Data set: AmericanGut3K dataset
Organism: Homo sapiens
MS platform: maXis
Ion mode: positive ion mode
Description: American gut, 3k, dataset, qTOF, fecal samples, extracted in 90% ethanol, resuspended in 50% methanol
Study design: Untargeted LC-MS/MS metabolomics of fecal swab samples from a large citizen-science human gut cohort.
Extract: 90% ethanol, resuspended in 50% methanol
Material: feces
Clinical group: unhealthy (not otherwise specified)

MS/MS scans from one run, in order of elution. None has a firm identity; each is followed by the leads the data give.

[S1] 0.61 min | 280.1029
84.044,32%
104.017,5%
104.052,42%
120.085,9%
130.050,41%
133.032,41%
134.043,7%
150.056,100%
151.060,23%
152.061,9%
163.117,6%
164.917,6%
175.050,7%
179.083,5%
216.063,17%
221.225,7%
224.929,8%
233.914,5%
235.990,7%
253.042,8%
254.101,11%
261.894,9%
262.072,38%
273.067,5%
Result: Small ions: 130.050 C5H8NO3+, 84.044 C4H6NO+.

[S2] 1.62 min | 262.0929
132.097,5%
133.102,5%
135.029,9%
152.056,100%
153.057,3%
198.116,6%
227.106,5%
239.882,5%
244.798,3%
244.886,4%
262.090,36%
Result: Formula candidates: C11H20NO2S2+ 0.55; C10H16NO7+ 0.26. The first would be C11H19NO2S2 as [M+H]+. Under C11H20NO2S2+: peaks explained: 152.056 C5H14NS2+, 135.029 C5H11S2+, 133.102 C10H13+.

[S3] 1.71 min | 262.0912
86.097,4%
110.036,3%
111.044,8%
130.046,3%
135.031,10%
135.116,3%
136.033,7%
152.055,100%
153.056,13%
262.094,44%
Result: Formula candidates: C10H16NO7+ 0.38.

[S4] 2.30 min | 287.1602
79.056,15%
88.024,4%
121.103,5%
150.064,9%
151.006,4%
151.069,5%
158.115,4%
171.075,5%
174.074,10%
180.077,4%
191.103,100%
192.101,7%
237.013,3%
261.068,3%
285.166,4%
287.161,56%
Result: Formula candidates: C13H23N2O5+ 0.15. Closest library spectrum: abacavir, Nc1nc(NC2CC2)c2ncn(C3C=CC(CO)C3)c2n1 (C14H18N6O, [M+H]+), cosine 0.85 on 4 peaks; too weak to name it.

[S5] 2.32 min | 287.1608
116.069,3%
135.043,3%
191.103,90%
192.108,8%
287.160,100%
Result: No annotation.

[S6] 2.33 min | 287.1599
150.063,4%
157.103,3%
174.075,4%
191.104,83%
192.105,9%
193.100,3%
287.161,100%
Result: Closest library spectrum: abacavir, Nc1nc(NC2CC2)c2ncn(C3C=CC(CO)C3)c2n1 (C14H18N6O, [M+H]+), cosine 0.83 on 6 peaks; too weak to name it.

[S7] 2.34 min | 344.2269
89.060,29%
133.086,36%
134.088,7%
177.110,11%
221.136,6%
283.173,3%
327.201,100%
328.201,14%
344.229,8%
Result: [M+NH4]+ of C14H30O8, probably heptaethylene glycol, OCCOCCOCCOCCOCCOCCOCCO. Class: Organooxygen compounds. This scan alone may not settle the call.
Structure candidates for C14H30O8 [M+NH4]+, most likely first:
  heptaethylene glycol, OCCOCCOCCOCCOCCOCCOCCO: 0.89
  other: 0.11
Assigned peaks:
  m/z 344.229 precursor
  m/z 327.201 C14H31O8+
  m/z 133.086 C6H13O3+ (piece *CCOCCOCCO)
  m/z 89.060 C4H9O2+ (piece *CCOCCO)

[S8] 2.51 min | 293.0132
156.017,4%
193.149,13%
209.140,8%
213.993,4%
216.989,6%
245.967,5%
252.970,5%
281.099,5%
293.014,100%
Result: Best ion formula, uncertain: C9H10N4NaO2S2+. This ion alone may not settle the call.

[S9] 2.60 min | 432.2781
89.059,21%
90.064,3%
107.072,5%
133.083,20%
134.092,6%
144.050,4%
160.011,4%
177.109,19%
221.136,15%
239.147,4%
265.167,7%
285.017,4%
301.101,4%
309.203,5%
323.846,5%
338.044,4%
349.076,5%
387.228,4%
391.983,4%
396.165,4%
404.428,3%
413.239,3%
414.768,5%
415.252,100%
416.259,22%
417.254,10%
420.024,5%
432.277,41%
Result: Best ion formula, uncertain: C18H42NO10+. This ion alone may not settle the call.
Assigned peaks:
  m/z 432.277 precursor
  m/z 415.252 C18H39O10+
  m/z 89.059 C4H9O2+

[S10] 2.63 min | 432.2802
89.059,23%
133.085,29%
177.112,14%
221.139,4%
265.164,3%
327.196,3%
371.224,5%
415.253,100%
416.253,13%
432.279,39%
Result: [M+NH4]+ of C18H38O10, probably Nonaethylene glycol, OCCOCCOCCOCCOCCOCCOCCOCCOCCO. Class: Organooxygen compounds.
Structure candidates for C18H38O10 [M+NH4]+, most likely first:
  Nonaethylene glycol, OCCOCCOCCOCCOCCOCCOCCOCCOCCO: 0.87
  other: 0.13
Assigned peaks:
  m/z 432.279 precursor
  m/z 415.253 C18H39O10+
  m/z 221.139 C10H21O5+ (piece *CCOCCOCCOCCOCCO)
  m/z 177.112 C8H17O4+ (piece *CCOCCOCCOCCO)
  m/z 133.085 C6H13O3+ (piece *CCOCCOCCO)
  m/z 89.059 C4H9O2+ (piece *CCOCCO)

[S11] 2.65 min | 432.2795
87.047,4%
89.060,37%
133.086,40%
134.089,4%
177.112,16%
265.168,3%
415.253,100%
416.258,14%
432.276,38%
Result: [M+NH4]+ of C18H38O10, probably Nonaethylene glycol, OCCOCCOCCOCCOCCOCCOCCOCCOCCO. Class: Organooxygen compounds.
Structure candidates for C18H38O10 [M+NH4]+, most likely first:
  Nonaethylene glycol, OCCOCCOCCOCCOCCOCCOCCOCCOCCO: 0.85
  other: 0.15
Assigned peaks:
  m/z 432.276 precursor
  m/z 415.253 C18H39O10+
  m/z 177.112 C8H17O4+ (piece *CCOCCOCCOCCO)
  m/z 133.086 C6H13O3+ (piece *CCOCCOCCO)
  m/z 89.060 C4H9O2+ (piece *CCOCCO)

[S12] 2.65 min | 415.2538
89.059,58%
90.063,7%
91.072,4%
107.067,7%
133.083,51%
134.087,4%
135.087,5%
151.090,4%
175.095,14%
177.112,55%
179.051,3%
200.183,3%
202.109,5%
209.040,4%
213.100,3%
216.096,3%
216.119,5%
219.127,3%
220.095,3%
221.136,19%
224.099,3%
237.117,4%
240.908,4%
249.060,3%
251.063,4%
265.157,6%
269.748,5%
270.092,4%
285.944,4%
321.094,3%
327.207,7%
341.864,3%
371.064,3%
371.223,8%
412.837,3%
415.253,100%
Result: [M+H]+ of C18H38O10, probably Nonaethylene glycol, OCCOCCOCCOCCOCCOCCOCCOCCOCCO. Class: Organooxygen compounds. This scan alone may not settle the call.
Structure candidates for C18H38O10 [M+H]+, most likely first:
  Nonaethylene glycol, OCCOCCOCCOCCOCCOCCOCCOCCOCCO: 0.90
  other: 0.10
Assigned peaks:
  m/z 415.253 precursor
  m/z 177.112 C8H17O4+ (piece *CCOCCOCCOCCO)
  m/z 175.095 C8H15O4+
  m/z 89.059 C4H9O2+ (piece *CCOCCO)

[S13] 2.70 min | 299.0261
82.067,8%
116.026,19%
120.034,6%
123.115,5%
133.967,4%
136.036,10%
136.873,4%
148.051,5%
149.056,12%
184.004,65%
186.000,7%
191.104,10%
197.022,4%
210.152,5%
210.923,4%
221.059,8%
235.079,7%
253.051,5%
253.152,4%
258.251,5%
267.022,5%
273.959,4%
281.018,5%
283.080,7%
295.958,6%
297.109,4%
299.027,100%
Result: Ion C10H11N4O3S2+, likely [M+H]+ of C10H10N4O3S2; structure open.
Assigned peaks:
  m/z 299.027 precursor
  m/z 184.004 C5H4N4O2S+•
  m/z 148.051 C7H6N3O+

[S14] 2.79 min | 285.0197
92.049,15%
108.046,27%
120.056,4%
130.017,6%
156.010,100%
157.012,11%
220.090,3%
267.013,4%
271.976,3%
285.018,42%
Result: [M+H]+ of C10H9ClN4O2S, probably Sulfachloropyridazine, Nc1ccc(S(=O)(=O)Nc2ccc(Cl)nn2)cc1. Class: Benzene and substituted derivatives.
Structure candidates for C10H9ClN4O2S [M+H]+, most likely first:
  Sulfachloropyridazine, Nc1ccc(S(=O)(=O)Nc2ccc(Cl)nn2)cc1: 0.89
  Sulfaclozine, Nc1ccc(S(=O)(=O)Nc2cncc(Cl)n2)cc1: 0.04
  other: 0.07
Assigned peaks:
  m/z 285.018 precursor
  m/z 156.010 C4H4N4OS+•
  m/z 130.017 C4H5ClN3+ (piece *Nc1ccc(Cl)nn1)
  m/z 92.049 C6H6N+ (piece *c1ccc(N)cc1)

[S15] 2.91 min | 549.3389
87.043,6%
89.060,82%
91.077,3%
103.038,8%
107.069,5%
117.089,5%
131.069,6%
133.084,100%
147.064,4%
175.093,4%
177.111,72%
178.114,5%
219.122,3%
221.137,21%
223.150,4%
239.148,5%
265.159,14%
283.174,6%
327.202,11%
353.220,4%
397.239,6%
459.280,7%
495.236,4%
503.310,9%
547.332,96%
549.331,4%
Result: Small ions: 107.069 C4H11O3+, 103.038 C4H7O3+, 89.060 C4H9O2+.

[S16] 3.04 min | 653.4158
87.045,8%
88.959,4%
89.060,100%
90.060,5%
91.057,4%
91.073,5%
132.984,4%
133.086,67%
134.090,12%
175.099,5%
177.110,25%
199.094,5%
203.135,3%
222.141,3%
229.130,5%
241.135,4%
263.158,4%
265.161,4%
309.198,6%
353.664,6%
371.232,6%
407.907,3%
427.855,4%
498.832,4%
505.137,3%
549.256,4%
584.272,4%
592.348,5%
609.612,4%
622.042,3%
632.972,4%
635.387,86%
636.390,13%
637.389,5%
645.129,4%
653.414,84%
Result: Small ions: 89.060 C4H9O2+, 87.045 C4H7O2+.
